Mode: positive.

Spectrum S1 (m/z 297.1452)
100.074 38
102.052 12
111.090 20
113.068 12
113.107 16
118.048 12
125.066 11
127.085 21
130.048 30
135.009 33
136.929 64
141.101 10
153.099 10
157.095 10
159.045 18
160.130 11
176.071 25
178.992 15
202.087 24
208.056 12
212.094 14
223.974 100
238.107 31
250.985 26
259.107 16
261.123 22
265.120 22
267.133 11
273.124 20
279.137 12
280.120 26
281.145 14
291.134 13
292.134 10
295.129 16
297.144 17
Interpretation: Probably not a sample metabolite as such: iron adduct ion, FeC13H30O2Na+. Confidence 0.51. Retention 650 s. CE 21.

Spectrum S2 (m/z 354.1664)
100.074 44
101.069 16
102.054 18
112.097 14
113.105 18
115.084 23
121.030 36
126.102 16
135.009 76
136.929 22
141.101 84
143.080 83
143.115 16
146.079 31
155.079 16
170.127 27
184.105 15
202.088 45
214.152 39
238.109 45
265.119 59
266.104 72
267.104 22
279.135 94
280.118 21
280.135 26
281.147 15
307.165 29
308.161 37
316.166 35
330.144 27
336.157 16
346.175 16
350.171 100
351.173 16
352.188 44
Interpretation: Neutral losses: H2O to 336.157, CH2O2 to 308.161, C2H5NO2 to 279.135. Small ions: 170.127 C8H16N3O+, 146.079 C6H12NO3+, 143.080 C6H11N2O2+, 102.054 C4H8NO2+, 101.069 C4H9N2O+. Formula: undetermined. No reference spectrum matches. Retention 652 s. CE 26.

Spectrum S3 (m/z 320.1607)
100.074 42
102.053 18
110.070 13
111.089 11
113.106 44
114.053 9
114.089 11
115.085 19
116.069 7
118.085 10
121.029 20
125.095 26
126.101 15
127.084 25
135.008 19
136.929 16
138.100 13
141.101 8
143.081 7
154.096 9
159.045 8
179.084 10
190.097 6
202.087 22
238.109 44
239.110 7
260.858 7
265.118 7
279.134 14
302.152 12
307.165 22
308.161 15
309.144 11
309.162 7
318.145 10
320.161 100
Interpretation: Small ions: 154.096 C7H12N3O+, 126.101 C6H12N3+, 118.085 C5H12NO2+, 116.069 C5H10NO2+, 115.085 C5H11N2O+, 114.053 C5H8NO2+, 113.106 C6H13N2+, 110.070 C5H8N3+. Formula: undetermined. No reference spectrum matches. Retention 652 s. CE 23.

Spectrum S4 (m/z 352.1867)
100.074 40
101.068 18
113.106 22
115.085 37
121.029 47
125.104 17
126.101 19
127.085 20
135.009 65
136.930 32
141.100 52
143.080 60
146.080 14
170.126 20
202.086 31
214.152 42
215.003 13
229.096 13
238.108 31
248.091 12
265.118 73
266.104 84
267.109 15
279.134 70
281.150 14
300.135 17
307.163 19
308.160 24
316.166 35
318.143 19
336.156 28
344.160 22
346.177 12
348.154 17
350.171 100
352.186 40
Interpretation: Neutral losses: 2 H2O to 316.166. Small ions: 146.080 C6H12NO3+, 143.080 C6H11N2O2+, 126.101 C6H12N3+, 115.085 C5H11N2O+, 113.106 C6H13N2+. Formula: undetermined. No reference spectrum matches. Retention 653 s. CE 26.

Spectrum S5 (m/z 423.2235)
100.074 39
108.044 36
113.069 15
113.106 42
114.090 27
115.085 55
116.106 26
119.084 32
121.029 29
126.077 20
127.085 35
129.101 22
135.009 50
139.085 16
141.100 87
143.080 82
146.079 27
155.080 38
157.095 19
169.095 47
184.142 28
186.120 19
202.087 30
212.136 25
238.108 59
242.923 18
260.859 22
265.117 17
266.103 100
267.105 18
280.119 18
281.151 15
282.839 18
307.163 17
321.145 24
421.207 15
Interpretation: Small ions: 143.080 C6H11N2O2+, 129.101 C6H13N2O+, 119.084 C9H11+, 115.085 C5H11N2O+, 113.106 C6H13N2+, 113.069 C5H9N2O+, 108.044 C6H6NO+. Formula: undetermined. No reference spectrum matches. Retention 654 s. CE 31.

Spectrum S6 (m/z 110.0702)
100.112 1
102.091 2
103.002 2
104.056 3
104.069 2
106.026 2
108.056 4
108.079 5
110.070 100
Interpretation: Formula: undetermined. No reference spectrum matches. Retention 655 s. CE 6.

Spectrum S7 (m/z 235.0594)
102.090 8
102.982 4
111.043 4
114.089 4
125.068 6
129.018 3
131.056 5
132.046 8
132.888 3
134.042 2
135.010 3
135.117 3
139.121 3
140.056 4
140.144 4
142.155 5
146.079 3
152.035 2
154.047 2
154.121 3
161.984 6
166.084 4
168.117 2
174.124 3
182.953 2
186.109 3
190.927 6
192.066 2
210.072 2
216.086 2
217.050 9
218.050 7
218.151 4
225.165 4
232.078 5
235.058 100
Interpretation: Neutral losses: H2O to 217.050. Formula: undetermined. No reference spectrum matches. Retention 658 s. CE 16.

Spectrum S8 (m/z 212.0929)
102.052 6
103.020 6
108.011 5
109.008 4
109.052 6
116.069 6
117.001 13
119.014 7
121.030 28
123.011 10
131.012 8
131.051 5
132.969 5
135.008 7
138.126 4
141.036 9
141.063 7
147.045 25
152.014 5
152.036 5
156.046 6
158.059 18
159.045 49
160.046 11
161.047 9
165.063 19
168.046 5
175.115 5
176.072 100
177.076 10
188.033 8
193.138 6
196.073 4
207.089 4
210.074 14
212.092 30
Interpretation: Neutral losses: 2 H2O to 176.072, C3H9NO2 to 121.030. Formula: undetermined. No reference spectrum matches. Retention 658 s. CE 14.5.

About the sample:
Organism: Homo sapiens
Acquired on: Agilent 6550 QTOF
Material: follicular fluid
Method: HILIC positive mode
Clinical group: unexplained infertility
Sample metadata: fertility status: UI; sample source: Follicular fluid
Project: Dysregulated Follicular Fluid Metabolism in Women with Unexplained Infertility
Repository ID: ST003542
